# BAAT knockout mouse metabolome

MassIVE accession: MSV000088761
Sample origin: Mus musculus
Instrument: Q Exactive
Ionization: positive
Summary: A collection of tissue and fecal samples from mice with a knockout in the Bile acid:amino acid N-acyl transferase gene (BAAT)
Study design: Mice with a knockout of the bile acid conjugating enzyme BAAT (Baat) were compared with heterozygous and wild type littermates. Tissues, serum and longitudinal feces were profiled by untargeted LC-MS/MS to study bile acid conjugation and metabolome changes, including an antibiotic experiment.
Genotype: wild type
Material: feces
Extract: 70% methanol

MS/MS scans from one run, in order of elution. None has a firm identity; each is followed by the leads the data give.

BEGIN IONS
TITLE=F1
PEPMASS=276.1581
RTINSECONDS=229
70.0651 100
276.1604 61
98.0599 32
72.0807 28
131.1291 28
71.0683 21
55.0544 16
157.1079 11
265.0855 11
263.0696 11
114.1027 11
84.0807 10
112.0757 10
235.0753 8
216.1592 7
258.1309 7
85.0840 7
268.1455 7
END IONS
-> By mass alone: 157.1079 C6H13N4O+, 131.1291 C5H15N4+, 114.1027 C5H12N3+, 112.0757 C6H10NO+, 98.0599 C5H8NO+, 84.0807 C5H10N+, 72.0807 C4H10N+, 70.0651 C4H8N+, 55.0544 C4H7+. Candidate ion formulas, none certain: C16H22NO3+ (score 0.16, explains 49%).

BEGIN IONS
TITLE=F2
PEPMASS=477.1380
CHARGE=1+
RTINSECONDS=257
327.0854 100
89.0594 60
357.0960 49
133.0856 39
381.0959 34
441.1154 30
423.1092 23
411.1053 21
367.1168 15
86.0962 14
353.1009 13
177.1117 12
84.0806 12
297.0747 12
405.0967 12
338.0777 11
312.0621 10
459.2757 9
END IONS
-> Losses from the precursor: C6H12O6 to 297.0747. By mass alone: 133.0856 C6H13O3+, 89.0594 C4H9O2+, 86.0962 C5H12N+, 84.0806 C5H10N+.

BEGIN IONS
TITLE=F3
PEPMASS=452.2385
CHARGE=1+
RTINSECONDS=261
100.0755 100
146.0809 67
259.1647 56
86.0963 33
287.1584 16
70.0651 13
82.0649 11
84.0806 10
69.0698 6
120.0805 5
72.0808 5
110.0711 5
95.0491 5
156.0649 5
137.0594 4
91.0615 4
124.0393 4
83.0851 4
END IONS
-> Likely formula C22H33N3O7 ([M+H]+, ion C22H34N3O7+). Class: Carboxylic acids and derivatives.
Assigned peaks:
69.0698 C5H9+
70.0651 C4H8N+
72.0808 C4H10N+
82.0649 C5H8N+
84.0806 C5H10N+
86.0963 C5H12N+
95.0491 C6H7O+
100.0755 C5H10NO+
110.0711 C5H8N3+
120.0805 C8H10N+
124.0393 C6H6NO2+
137.0594 C8H9O2+
146.0809 C6H12NO3+
156.0649 C7H10NO3+
259.1647 C12H23N2O4+

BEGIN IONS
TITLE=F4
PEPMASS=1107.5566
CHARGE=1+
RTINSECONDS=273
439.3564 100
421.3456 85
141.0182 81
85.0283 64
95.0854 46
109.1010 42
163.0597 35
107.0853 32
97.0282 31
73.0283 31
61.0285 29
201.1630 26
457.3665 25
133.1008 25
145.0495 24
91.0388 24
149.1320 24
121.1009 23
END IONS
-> Tentatively CC1(C)CC2C3=CCC4C5(C)CCC(OC6OC(C(=O)O)C(O)C(O)C6OC6OC(CO)C(O)C(O)C6OC6OC(CO)C(O)C(O)C6O)C(C)(CO)C5CCC4(C)C3(C)CCC2(C)C(OC2OCC(O)C(O)C2O)C1O or a related isomer (C53H86O24, [M+H]+). Class: Prenol lipids.
Ranked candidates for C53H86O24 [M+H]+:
Soyasaponin A2, CC1(C)CC2C3=CCC4C5(C)CCC(OC6OC(C(=O)O)C(O)C(O)C6OC6OC(CO)C(O)C(O)C6O)C(C)(CO)C5CCC4(C)C3(C)CCC2(C)C(OC2OCC(O)C(OC3OC(CO)C(O)C(O)C3O)C2O)C1O: 30%
CC1(C)CC2C3=CCC4C5(C)CCC(OC6OC(C(=O)O)C(O)C(O)C6OC6OC(CO)C(O)C(O)C6O)C(C)(CO)C5CCC4(C)C3(C)CCC2(C)C(OC2OCC(O)C(O)C2OC2OC(CO)C(O)C(O)C2O)C1O: 12%
CC1(C)CC2C3=CCC4C5(C)CCC(OC6OC(C(=O)O)C(O)C(O)C6OC6OC(CO)C(O)C(O)C6OC6OC(CO)C(O)C(O)C6O)C(C)(CO)C5CCC4(C)C3(C)CCC2(C)C(OC2OCC(O)C(O)C2O)C1O: 6%
CC1(C)CC(O)C2(CO)C(O)CC3(C)C(=CCC4C5(C)CCC(OC6OC(C(=O)O)C(O)C(OC7OCC(O)C(O)C7OC7OC(CO)C(O)C(O)C7O)C6OC6OC(CO)C(O)C(O)C6O)C(C)(C)C5CCC43C)C2C1: 6%
none of these: 46%
Assigned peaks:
61.0285 C2H5O2+
73.0283 C3H5O2+
85.0283 C4H5O2+
91.0388 C3H7O3+
95.0854 C7H11+
97.0282 C5H5O2+
107.0853 C8H11+
109.1010 C8H13+
121.1009 C9H13+
133.1008 C10H13+
141.0182 C6H5O4+
145.0495 C6H9O4+
149.1320 C11H17+
163.0597 C6H11O5+
201.1630 C15H21+
421.3456 C30H45O+
439.3564 C30H47O2+
457.3665 C30H49O3+

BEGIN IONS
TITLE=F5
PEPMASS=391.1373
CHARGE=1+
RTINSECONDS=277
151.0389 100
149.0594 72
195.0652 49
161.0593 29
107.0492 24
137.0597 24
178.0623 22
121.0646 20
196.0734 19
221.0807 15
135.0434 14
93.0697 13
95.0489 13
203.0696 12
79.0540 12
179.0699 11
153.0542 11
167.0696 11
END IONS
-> Likely formula C20H22O8 ([M+H]+, ion C20H23O8+).
Assigned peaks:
79.0540 C6H7+
93.0697 C7H9+
95.0489 C6H7O+
107.0492 C7H7O+
121.0646 C8H9O+
135.0434 C8H7O2+
137.0597 C8H9O2+
149.0594 C9H9O2+
151.0389 C8H7O3+
153.0542 C8H9O3+
161.0593 C10H9O2+
167.0696 C9H11O3+
178.0623 C10H10O3+•
179.0699 C10H11O3+
195.0652 C10H11O4+
196.0734 C10H12O4+•
203.0696 C12H11O3+
221.0807 C12H13O4+

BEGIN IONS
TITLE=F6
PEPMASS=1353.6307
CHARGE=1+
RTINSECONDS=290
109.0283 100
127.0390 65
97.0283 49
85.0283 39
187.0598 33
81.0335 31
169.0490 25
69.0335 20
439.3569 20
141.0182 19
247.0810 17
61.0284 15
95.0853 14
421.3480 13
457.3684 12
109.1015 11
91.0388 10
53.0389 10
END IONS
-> Likely formula C63H100O31 ([M+H]+, ion C63H101O31+).
Assigned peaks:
53.0389 C4H5+
61.0284 C2H5O2+
69.0335 C4H5O+
81.0335 C5H5O+
85.0283 C4H5O2+
91.0388 C3H7O3+
95.0853 C7H11+
97.0283 C5H5O2+
109.0283 C6H5O2+
109.1015 C8H13+
127.0390 C6H7O3+
141.0182 C6H5O4+
169.0490 C8H9O4+
187.0598 C8H11O5+
247.0810 C10H15O7+
439.3569 C30H47O2+
457.3684 C30H49O3+

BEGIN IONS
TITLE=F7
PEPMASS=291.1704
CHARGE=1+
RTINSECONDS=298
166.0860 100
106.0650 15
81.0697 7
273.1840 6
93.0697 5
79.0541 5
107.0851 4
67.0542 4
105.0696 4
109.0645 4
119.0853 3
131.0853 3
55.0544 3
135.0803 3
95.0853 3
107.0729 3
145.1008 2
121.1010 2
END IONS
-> By mass alone: 106.0650 C7H8N+, 93.0697 C7H9+, 81.0697 C6H9+. Candidate ion formulas, none certain: C16H23N2O3+ (score 0.32, explains 95%).

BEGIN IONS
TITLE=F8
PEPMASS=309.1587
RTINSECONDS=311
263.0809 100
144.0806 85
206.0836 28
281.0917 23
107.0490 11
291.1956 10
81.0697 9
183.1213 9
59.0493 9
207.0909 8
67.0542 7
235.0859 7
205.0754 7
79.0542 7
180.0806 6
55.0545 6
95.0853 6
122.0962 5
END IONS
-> Likely formula C19H20N2O2 ([M+H]+, ion C19H21N2O2+). Class: Indoles and derivatives.
Ranked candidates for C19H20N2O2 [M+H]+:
3-(4-hydroxyphenyl)-N-[2-(1H-indol-3-yl)ethyl]propanamide, O=C(CCc1ccc(O)cc1)NCCc1c[nH]c2ccccc12 (in silico): 17%
none of these: 83%
Assigned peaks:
55.0545 C4H7+
59.0493 C3H7O+
67.0542 C5H7+
79.0542 C6H7+
81.0697 C6H9+
95.0853 C7H11+
107.0490 C7H7O+
122.0962 C8H12N+
144.0806 C10H10N+
180.0806 C13H10N+
205.0754 C14H9N2+
206.0836 C14H10N2+•
207.0909 C14H11N2+
235.0859 C15H11N2O+

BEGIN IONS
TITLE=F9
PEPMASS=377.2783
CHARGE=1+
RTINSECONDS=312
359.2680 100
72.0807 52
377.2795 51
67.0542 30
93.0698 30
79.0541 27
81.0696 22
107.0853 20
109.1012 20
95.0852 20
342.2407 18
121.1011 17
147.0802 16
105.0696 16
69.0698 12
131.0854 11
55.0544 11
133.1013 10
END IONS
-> Best ion formula, uncertain: C22H37N2O3+. A better scan would help confirm this.
Assigned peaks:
55.0544 C4H7+
67.0542 C5H7+
69.0698 C5H9+
72.0807 C4H10N+
79.0541 C6H7+
81.0696 C6H9+
93.0698 C7H9+
95.0852 C7H11+
105.0696 C8H9+
107.0853 C8H11+
109.1012 C8H13+
121.1011 C9H13+
131.0854 C10H11+
133.1013 C10H13+
147.0802 C10H11O+
359.2680 C22H35N2O2+
377.2795 C22H37N2O3+ precursor

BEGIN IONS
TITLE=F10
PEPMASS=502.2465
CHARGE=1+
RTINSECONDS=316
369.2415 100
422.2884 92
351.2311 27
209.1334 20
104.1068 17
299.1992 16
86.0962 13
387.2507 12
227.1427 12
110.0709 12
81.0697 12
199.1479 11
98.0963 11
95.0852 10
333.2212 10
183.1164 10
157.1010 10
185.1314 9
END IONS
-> By mass alone: 157.1010 C12H13+, 110.0709 C5H8N3+, 104.1068 C5H14NO+, 98.0963 C6H12N+, 95.0852 C7H11+, 86.0962 C5H12N+, 81.0697 C6H9+.

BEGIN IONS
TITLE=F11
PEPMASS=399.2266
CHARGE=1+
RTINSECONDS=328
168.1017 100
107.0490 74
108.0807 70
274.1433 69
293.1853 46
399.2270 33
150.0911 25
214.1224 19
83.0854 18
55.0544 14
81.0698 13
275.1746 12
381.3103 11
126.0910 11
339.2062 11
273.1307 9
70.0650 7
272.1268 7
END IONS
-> Likely formula C23H30N2O4 ([M+H]+, ion C23H31N2O4+).
Assigned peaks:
55.0544 C4H7+
70.0650 C4H8N+
81.0698 C6H9+
83.0854 C6H11+
107.0490 C7H7O+
108.0807 C7H10N+
126.0910 C7H12NO+
150.0911 C9H12NO+
168.1017 C9H14NO2+
214.1224 C14H16NO+
272.1268 C16H18NO3+
274.1433 C16H20NO3+
275.1746 C16H23N2O2+
293.1853 C16H25N2O3+
339.2062 C21H27N2O2+
399.2270 C23H31N2O4+ precursor

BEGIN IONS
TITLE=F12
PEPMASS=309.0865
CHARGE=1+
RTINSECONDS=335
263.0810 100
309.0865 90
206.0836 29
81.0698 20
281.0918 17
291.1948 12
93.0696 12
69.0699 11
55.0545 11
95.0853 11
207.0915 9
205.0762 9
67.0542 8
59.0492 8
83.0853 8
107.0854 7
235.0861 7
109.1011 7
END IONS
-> [M+H]+ of C17H12N2O4, probably Flazin, O=C(O)c1cc2c([nH]c3ccccc32)c(-c2ccc(CO)o2)n1.
Ranked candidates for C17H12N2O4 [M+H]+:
Flazin, O=C(O)c1cc2c([nH]c3ccccc32)c(-c2ccc(CO)o2)n1: 71%
none of these: 29%
Assigned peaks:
67.0542 C5H7+
205.0762 C14H9N2+
206.0836 C14H10N2+•
207.0915 C14H11N2+
235.0861 C15H11N2O+
263.0810 C16H11N2O2+
281.0918 C16H13N2O3+
309.0865 C17H13N2O4+ precursor

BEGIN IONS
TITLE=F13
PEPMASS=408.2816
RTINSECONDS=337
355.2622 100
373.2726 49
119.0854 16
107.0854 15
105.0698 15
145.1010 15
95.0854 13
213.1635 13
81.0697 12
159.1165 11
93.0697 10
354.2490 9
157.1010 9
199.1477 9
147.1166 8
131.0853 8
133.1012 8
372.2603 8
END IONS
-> Composition C24H39O5+; not identified further. The selected precursor is its M+1 isotope peak.

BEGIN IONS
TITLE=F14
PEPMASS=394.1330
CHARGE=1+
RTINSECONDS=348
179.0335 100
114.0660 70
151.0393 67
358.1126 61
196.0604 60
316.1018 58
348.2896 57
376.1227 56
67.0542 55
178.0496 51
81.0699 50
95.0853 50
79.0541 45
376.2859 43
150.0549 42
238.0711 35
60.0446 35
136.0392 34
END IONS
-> Best ion formula, uncertain: C15H24NO11+.
Ranked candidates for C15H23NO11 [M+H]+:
CC(=O)NC1C(O)CC(O)(C(=O)O)OC1C(OC(C)=O)C(O)COC(C)=O: 21%
CC(=O)NC(C(O)CC(=O)C(=O)O)C(O)C(OC(C)=O)C(O)COC(C)=O: 7%
CC(=O)NC1C(O)CC(O)(C(=O)O)OC1C(O)C(COC(C)=O)OC(C)=O: 6%
CC(=O)NC1C(O)CC(OC(C)=O)(C(=O)OC(C)=O)OC1C(O)C(O)CO: 3%
none of these: 63%
Assigned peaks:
60.0446 C2H6NO+
67.0542 C5H7+
79.0541 C6H7+
81.0699 C6H9+
95.0853 C7H11+
136.0392 C7H6NO2+
150.0549 C8H8NO2+
151.0393 C8H7O3+
178.0496 C9H8NO3+
179.0335 C9H7O4+
196.0604 C9H10NO4+
316.1018 C13H18NO8+
358.1126 C15H20NO9+
376.1227 C15H22NO10+

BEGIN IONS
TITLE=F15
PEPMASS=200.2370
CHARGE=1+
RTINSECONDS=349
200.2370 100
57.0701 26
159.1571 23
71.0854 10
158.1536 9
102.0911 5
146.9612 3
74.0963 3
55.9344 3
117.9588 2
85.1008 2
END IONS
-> Composition C13H30N+; not identified further.
